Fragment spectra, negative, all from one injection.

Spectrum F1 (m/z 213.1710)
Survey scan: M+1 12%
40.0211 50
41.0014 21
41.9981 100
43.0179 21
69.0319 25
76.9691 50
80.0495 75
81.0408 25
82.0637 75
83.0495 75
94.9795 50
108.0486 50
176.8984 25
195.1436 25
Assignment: Not annotated. Eluted at 10.1 min.

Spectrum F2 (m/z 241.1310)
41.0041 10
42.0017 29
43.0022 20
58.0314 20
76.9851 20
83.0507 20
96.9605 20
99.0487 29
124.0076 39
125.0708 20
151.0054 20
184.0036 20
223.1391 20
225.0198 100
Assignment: By mass alone: 58.0314 C2H4NO-, 41.0041 C2HO-. Eluted at 10.2 min.

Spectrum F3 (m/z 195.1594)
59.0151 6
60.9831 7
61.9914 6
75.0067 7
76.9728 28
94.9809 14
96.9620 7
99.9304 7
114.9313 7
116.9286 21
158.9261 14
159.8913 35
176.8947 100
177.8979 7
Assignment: Unknown. The spectrum may be mixed. Eluted at 10.1 min.

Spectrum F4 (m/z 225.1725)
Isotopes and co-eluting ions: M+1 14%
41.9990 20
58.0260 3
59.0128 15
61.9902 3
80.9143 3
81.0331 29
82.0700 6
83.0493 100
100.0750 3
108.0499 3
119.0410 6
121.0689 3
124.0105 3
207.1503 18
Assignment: Candidate ion formulas, none certain: C11H21N4O- (49% of fragment height). Eluted at 10.1 min.

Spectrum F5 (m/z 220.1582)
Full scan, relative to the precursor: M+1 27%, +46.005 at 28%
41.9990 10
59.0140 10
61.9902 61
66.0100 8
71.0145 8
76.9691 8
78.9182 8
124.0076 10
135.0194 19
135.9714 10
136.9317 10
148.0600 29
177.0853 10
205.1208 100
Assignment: Unknown. Eluted at 10.2 min.

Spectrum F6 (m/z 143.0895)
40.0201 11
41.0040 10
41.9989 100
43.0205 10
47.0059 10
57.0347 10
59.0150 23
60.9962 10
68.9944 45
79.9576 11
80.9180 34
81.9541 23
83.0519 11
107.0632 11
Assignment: No annotation. Eluted at 10.2 min.

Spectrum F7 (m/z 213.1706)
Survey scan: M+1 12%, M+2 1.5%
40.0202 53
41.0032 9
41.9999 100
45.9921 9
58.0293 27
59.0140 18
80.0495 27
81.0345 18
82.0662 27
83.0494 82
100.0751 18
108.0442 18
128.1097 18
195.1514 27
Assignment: Candidate ion formulas, none certain: C10H21N4O- (69% of fragment height). By mass alone: 58.0293 C2H4NO-. Eluted at 10.2 min.

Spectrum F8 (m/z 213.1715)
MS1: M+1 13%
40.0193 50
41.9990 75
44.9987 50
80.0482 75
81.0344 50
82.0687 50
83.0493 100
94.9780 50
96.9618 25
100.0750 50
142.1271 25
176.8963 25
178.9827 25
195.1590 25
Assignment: By mass alone: 40.0193 C2H2N-. Eluted at 10.1 min.

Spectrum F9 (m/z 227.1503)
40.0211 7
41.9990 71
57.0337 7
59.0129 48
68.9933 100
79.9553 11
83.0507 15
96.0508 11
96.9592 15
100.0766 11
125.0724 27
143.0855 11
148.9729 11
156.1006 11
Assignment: No confident match or formula. Eluted at 10.2 min.

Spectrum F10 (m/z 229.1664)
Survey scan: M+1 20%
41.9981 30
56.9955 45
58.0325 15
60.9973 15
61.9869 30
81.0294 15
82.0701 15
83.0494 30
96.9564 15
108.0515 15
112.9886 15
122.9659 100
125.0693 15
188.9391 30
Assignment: Unassigned. Eluted at 10.2 min.

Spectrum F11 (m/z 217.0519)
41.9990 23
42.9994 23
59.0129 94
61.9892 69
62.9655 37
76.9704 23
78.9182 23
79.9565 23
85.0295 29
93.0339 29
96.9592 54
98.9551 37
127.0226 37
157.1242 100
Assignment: By mass alone: 59.0129 C2H3O2-. Eluted at 10.2 min.

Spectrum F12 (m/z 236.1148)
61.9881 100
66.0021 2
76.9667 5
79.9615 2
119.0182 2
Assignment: Candidate ion formulas, none certain: C9H18NO6- (38% of fragment height). Eluted at 10.1 min.

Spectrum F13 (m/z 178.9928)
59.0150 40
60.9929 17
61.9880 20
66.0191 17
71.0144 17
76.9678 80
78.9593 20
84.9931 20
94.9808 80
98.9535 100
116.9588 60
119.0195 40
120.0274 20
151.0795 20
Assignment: Not annotated. Eluted at 10.1 min.

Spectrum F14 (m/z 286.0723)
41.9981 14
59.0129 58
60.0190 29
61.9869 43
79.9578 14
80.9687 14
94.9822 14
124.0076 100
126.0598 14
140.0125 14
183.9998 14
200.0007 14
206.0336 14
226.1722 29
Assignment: By mass alone: 59.0129 C2H3O2-. Eluted at 10.2 min.

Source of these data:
Source: Haliotis discus hannai
Instrument: ABI Sciex 5600 TripleTOF
This injection: treatment: 31 °C acute heat for 3 hours; method: negative ion mode, HILIC; material: hepatopancreas; acclimation: 30 °C for 62 days; heat exposure: group H exposure to 31°C for 3hours; chromatography: HILIC; Acquity UPLC BEH Amide (100 x 2.1mm, 1.7µm)
Study: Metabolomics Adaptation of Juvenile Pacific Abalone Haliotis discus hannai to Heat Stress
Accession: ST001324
